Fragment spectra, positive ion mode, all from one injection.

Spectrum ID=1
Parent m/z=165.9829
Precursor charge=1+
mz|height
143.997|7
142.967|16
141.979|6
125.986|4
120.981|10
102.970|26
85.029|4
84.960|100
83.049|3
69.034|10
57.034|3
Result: Likely inorganic or metal-containing ion. Elutes at 7 s.

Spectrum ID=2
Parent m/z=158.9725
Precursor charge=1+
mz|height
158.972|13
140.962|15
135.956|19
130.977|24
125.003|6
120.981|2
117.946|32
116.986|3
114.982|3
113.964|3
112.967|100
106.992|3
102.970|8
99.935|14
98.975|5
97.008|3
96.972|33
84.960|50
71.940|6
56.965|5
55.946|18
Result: Likely inorganic or metal-containing ion. Elutes at 18 s.

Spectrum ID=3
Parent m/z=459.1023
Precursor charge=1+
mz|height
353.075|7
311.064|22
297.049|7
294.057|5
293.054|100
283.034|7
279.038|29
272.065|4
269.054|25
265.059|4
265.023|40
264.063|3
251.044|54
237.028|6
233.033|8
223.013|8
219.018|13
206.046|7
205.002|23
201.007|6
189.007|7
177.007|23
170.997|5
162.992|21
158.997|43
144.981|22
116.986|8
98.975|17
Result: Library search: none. Ranked ion formulas (unconfirmed): C12H29O14P2+, score 0.13. Neutral losses: C6H12O6 to 279.038. Elutes at 19 s.

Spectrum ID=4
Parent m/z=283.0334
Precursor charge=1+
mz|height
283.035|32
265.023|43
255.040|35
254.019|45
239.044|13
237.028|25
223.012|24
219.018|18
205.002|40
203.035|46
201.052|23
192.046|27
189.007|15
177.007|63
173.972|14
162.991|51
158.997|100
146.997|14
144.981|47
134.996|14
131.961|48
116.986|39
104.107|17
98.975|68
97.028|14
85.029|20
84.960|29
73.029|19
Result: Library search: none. No confident formula. Neutral losses: H2O to 265.023, CO to 255.040, CH2O2 to 237.028, C2H4O2 to 223.012. By mass alone: 85.029 C4H5O2+, 73.029 C3H5O2+. Elutes at 19 s.

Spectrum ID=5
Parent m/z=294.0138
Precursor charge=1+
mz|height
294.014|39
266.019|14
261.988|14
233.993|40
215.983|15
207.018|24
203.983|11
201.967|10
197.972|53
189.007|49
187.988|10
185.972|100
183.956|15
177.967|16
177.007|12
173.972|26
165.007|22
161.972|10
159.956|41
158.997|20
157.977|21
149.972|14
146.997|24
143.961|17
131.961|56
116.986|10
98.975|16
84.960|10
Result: Likely inorganic or metal-containing ion. Elutes at 19 s.

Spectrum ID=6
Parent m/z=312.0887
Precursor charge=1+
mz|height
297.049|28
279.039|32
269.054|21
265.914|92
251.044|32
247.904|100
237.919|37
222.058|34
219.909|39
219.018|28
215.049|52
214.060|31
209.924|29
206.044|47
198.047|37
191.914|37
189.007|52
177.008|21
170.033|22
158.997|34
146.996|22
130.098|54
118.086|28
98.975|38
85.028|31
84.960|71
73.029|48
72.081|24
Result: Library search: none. No confident formula. By mass alone: 118.086 C5H12NO2+, 85.028 C4H5O2+, 73.029 C3H5O2+, 72.081 C4H10N+. Elutes at 20 s.

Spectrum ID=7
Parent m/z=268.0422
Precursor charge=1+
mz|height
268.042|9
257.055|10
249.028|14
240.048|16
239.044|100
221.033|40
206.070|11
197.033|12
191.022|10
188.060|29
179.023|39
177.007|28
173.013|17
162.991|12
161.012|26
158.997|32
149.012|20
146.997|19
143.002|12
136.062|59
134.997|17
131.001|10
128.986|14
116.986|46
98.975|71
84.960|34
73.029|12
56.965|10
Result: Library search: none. No confident formula. By mass alone: 73.029 C3H5O2+. Elutes at 20 s.

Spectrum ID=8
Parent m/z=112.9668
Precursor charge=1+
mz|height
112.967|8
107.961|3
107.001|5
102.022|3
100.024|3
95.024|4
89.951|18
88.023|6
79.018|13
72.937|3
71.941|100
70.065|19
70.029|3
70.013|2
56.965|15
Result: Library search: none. No confident formula. Elutes at 20 s.

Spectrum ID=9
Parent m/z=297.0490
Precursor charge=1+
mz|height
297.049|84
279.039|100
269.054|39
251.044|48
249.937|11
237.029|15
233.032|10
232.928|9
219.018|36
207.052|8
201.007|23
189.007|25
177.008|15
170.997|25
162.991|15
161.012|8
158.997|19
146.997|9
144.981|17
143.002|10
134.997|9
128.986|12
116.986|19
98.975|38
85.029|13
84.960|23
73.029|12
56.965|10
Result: Likely metal adduct ion. Elutes at 20 s.

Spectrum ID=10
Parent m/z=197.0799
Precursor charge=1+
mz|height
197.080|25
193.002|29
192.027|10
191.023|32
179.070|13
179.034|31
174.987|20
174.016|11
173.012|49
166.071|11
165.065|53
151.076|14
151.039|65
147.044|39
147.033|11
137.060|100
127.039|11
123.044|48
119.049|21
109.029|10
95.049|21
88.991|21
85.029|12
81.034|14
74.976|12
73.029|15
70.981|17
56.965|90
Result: Ion formula probably C10H13O4+. Elutes at 26 s.

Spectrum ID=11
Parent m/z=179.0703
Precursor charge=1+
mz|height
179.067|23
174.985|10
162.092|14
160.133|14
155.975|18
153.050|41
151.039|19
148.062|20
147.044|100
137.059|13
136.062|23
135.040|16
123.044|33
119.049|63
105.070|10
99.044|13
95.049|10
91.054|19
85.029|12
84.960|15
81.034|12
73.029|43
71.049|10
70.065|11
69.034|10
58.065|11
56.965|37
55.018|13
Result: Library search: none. No confident formula. Neutral losses: C2H4 to 151.039, CH4O to 147.044, C2H2O to 137.059, C2H4O2 to 119.049. By mass alone: 123.044 C7H7O2+, 105.070 C8H9+, 91.054 C7H7+, 85.029 C4H5O2+, 81.034 C5H5O+, 73.029 C3H5O2+, 71.049 C4H7O+, 70.065 C4H8N+, 69.034 C4H5O+, 58.065 C3H8N+, 55.018 C3H3O+. Possible markers: 91.054 (benzyl or tropylium). Elutes at 27 s.

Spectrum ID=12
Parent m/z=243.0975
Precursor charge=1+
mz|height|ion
211.061|23|
197.129|27|
183.065|77|C9H11O4+ (loss of CH4N2O)
179.071|12|
165.055|28|C9H9O3+ (loss of CH6N2O2)
157.050|18|C7H9O4+ (loss of C3H6N2O)
144.102|13|C7H14NO2+ (loss of C3HNO3)
137.060|26|C8H9O2+
135.044|10|C8H7O2+
132.102|16|
127.050|100|C5H7N2O2+
126.055|9|C6H8NO2+
123.044|8|C7H7O2+
117.055|27|C5H9O3+
109.065|9|C7H9O+
107.049|8|C7H7O+
100.076|10|C5H10NO+
99.044|22|C5H7O2+
95.049|11|C6H7O+
87.044|10|C4H7O2+
86.097|44|C5H12N+
84.960|10|
84.045|23|C4H6NO+
83.060|17|C4H7N2+
83.049|10|C5H7O+
81.034|9|C5H5O+
70.066|12|C4H8N+
56.965|9|
Result: [M+H]+ of C10H14N2O5; best candidate, uncertain: Thymidine, Cc1cn(C2CC(O)C(CO)O2)c(=O)[nH]c1=O. Elutes at 32 s.
Chance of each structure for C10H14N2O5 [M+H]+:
Thymidine, Cc1cn(C2CC(O)C(CO)O2)c(=O)[nH]c1=O 0.63
CC(=O)C1=NC(=O)N(C2CC(O)C(CO)O2)C1 0.04
CC=C1C(=O)NC(=O)N1C1CC(O)C(CO)O1 0.04
not listed 0.29

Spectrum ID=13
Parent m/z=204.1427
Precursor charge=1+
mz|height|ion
157.134|4|
144.066|2|
133.105|3|
132.102|17|
104.071|10|
87.100|4|
86.097|35|C5H12N+
73.084|9|
72.081|100|C4H10N+
55.055|5|C4H7+
Result: Likely formula C10H21NOS ([M+H]+, ion C10H22NOS+). Elutes at 33 s.

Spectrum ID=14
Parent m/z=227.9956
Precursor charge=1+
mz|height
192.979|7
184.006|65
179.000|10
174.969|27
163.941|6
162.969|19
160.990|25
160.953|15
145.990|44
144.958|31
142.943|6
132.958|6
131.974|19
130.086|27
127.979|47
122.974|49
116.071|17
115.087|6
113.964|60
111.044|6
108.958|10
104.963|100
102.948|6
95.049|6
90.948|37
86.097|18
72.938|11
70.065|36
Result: Likely inorganic or metal-containing ion. Elutes at 35 s.

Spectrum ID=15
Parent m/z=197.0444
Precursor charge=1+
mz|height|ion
197.045|53|C9H9O5+ precursor
179.107|9|
179.082|7|
179.069|23|
179.034|15|C9H7O4+ (loss of H2O)
174.984|13|
169.050|11|C8H9O4+ (loss of CO)
153.018|8|C7H5O4+ (loss of C2H4O)
151.075|15|
151.039|100|C8H7O3+ (loss of CH2O2)
147.044|13|
137.060|42|
136.076|33|
133.029|11|C8H5O2+ (loss of CH2O2 + H2O)
125.024|16|C6H5O3+ (loss of C3H4O2)
123.044|24|C7H7O2+ (loss of C2H2O3)
119.049|10|C8H7O+ (loss of CH2O4)
111.044|8|C6H7O2+ (loss of C3H2O3)
109.065|10|C7H9O+ (loss of C2O4)
109.029|17|C6H5O2+ (loss of C3H4O3)
105.070|8|
95.049|21|C6H7O+
81.070|7|C6H9+
81.034|14|C5H5O+
73.029|10|C3H5O2+
68.998|11|C3HO2+
56.965|8|
55.018|10|C3H3O+
Result: Likely formula C9H8O5 ([M+H]+, ion C9H9O5+). Elutes at 37 s.
Chance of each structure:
2H-chromene-3,4,5,7-tetrol, OC1=C(O)c2c(O)cc(O)cc2OC1 as [M+H]+ 0.04
2-hydroxy-3-(2,4,5-trihydroxyphenyl)propanoic acid, O=C(O)C(O)Cc1cc(O)c(O)cc1O as [M+H-H2O]+ 0.04
3,4-Dihydroxyphenylpyruvic acid, O=C(O)C(=O)Cc1ccc(O)c(O)c1 as [M+H]+ 0.03
not listed 0.89

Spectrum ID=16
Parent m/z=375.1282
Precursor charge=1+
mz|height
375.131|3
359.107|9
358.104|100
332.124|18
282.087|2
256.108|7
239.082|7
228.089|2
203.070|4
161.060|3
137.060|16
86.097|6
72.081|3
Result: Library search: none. Ranked ion formulas (unconfirmed): C17H19N4O6+, score 0.31; C13H25N2NaO7P+, score 0.16. Neutral losses: HNCO to 332.124. By mass alone: 86.097 C5H12N+. Elutes at 38 s.

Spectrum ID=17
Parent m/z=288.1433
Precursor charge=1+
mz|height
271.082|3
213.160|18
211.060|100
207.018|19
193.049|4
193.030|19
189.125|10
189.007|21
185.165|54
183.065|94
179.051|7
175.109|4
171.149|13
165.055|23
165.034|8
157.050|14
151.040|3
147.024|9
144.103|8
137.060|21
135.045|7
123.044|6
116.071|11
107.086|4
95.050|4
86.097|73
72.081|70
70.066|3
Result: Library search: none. Ranked ion formulas (unconfirmed): C13H22NO6+, score 0.29. By mass alone: 144.103 C7H14NO2+, 123.044 C7H7O2+, 116.071 C5H10NO2+, 86.097 C5H12N+, 72.081 C4H10N+. Possible markers: 86.097 (leucine or isoleucine immonium). Elutes at 38 s.

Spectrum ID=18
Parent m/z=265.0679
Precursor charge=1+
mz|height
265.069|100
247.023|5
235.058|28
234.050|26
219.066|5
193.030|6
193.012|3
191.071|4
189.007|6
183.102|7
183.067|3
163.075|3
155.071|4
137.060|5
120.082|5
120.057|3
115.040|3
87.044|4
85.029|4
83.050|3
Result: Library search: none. Ranked ion formulas (unconfirmed): C11H14NaO6+, score 0.10. Neutral losses: CH2O to 235.058. By mass alone: 155.071 C8H11O3+, 115.040 C5H7O3+, 87.044 C4H7O2+, 85.029 C4H5O2+, 83.050 C5H7O+. Elutes at 38 s.

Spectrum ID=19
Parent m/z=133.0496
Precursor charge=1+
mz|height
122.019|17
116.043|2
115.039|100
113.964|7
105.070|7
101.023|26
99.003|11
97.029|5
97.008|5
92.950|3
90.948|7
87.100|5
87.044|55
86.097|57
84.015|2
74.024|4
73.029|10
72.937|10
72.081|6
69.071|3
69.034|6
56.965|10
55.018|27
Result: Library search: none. No confident formula. Neutral losses: H2O to 115.039, CH4O to 101.023, CH2O2 to 87.044, C2H4O2 to 73.029. By mass alone: 115.039 C5H7O3+, 101.023 C4H5O3+, 87.044 C4H7O2+, 73.029 C3H5O2+, 69.034 C4H5O+, 55.018 C3H3O+. Elutes at 39 s.

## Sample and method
Source given for the study: environmental samples
MS platform: Q Exactive
Preparation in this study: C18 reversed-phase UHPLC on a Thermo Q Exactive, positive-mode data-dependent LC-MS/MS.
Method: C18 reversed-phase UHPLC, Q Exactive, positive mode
Dataset: EMP 500 Metabolomics
